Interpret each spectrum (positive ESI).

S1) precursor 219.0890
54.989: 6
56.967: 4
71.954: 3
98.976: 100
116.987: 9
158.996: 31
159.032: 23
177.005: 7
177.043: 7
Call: Likely metal adduct ion. (p = 0.71). Retention time: 0.2 min.

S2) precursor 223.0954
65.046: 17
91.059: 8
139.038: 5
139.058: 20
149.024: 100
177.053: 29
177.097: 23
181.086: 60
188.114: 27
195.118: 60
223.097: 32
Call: [M+H]+ of C12H14O4; best candidate, uncertain: Diethyl phthalate, CCOC(=O)c1ccccc1C(=O)OCC. Retention time: 0.5 min.

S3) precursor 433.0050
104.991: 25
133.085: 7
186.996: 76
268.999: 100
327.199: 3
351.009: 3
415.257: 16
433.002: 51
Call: Reads as salt cluster ion (C10H15O10Na6+). (p = 0.83). Retention time: 0.4 min.

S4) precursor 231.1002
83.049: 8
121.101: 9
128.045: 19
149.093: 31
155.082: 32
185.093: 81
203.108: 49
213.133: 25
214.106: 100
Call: Fragments with one fitting formula: 121.101 C9H13+, 83.049 C5H7O+. Retention time: 0.5 min.

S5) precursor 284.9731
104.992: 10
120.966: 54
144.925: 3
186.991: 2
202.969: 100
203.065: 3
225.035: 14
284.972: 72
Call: Likely inorganic or metal-containing ion. (p = 0.80). Retention time: 0.4 min.

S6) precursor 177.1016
54.986: 2
80.049: 27 "C5H6N+ (loss of C5H7NO)"
98.060: 7 "C5H8NO+ (loss of C5H5N)"
98.066: 2
98.978: 5
136.076: 36 "C8H10NO+ (loss of C2H3N)"
146.062: 8
160.086: 8
177.103: 100 "C10H13N2O+ precursor"
Call: Best ion formula, uncertain: C10H13N2O+. (p = 0.66). Retention time: 0.4 min.

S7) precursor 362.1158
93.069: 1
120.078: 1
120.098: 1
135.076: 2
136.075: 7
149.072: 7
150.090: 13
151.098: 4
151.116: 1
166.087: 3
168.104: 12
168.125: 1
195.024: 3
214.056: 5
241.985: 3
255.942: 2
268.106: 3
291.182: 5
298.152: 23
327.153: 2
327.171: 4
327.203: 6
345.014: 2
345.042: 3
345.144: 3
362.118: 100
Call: Best ion formula, uncertain: C17H20N3O4S+. This scan alone may not settle the call. Retention time: 0.5 min.

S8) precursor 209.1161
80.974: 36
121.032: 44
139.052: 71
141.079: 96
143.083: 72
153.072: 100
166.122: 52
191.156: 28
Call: Best ion formula, uncertain: C12H17O3+. This scan alone may not settle the call. Retention time: 0.5 min.

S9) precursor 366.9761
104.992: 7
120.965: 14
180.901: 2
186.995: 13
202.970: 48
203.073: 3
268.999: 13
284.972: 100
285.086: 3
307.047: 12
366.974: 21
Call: Likely inorganic or metal-containing ion. (p = 0.80). Retention time: 0.4 min.

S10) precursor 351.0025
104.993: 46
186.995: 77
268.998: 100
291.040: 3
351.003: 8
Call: Reads as salt cluster ion (C8H12O8Na5+). (p = 0.88). Retention time: 0.4 min.

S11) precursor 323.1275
88.116: 1
91.055: 1 "C7H7+"
91.071: 3
98.976: 2
115.049: 1
115.059: 1
119.051: 4
141.068: 3
142.074: 1
147.043: 28 "C9H7O2+"
159.034: 2
175.075: 3 "C11H11O2+"
193.102: 2
203.070: 12 "C12H11O3+"
203.079: 2
236.100: 9
236.116: 1
259.115: 3
262.985: 6
263.106: 9 "C18H15O2+ (loss of C2H4O2)"
305.122: 17
323.127: 100 "C20H19O4+ precursor"
Call: Likely formula C20H18O4 ([M+H]+, ion C20H19O4+). This scan alone may not settle the call. (p = 0.73). Retention time: 0.5 min.

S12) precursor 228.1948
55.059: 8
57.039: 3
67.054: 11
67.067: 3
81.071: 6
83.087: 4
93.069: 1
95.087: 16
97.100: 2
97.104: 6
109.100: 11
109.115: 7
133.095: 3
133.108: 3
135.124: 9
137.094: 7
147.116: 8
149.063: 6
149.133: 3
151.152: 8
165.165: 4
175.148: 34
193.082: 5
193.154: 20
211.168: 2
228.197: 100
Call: Fragments with one fitting formula: 97.100 C7H13+, 81.071 C6H9+, 67.054 C5H7+. Retention time: 0.2 min.

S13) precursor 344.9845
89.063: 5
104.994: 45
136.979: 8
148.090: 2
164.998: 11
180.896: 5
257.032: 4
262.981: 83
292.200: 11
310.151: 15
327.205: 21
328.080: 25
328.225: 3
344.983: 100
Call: Likely inorganic or metal-containing ion. This scan alone may not settle the call. (p = 0.78). Retention time: 0.4 min.

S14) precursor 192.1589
55.058: 3
56.050: 2
59.051: 5
70.068: 2
79.054: 3 "C6H7+"
98.097: 18 "C6H12N+ (loss of C3H10O3)"
116.105: 6
128.050: 2
138.125: 3
156.141: 2
156.146: 8
174.102: 3
174.148: 56 "C9H20NO2+ (loss of H2O)"
192.158: 100 "C9H22NO3+ precursor"
Call: [M+H]+ of C9H21NO3; best candidate, uncertain: Triisopropanolamine, CC(O)CN(CC(C)O)CC(C)O. The call may need more than this one scan. (p = 0.56). Retention time: 0.4 min.
Candidates for C9H21NO3 [M+H]+, with the chance of each: Triisopropanolamine, CC(O)CN(CC(C)O)CC(C)O 0.56; other 0.44

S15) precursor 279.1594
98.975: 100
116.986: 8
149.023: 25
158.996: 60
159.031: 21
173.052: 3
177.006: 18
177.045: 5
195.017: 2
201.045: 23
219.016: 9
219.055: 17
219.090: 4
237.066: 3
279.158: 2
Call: Reads as calcium adduct ion (CaC10H27N2O4+). (p = 0.73). Retention time: 0.2 min.

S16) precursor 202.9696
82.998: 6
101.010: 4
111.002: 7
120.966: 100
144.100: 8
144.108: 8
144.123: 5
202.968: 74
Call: Reads as salt cluster ion (C4H6O4Na2K+). (p = 0.97). Retention time: 0.4 min.

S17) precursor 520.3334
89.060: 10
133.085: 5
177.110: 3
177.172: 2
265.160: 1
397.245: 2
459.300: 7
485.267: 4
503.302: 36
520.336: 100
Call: Composition C22H50NO12+; not identified further. This scan alone may not settle the call. Retention time: 0.4 min.

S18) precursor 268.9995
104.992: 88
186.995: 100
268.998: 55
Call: Reads as salt cluster ion (C6H9O6Na4+). (p = 0.97). Retention time: 0.4 min.

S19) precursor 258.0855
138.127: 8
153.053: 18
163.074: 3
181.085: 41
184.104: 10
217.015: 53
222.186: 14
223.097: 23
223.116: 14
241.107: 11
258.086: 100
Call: Best ion formula, uncertain: C9H18NNaO4P+. This ion alone may not settle the call. Retention time: 0.4 min.

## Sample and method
This injection: run type: pooled QC
Title: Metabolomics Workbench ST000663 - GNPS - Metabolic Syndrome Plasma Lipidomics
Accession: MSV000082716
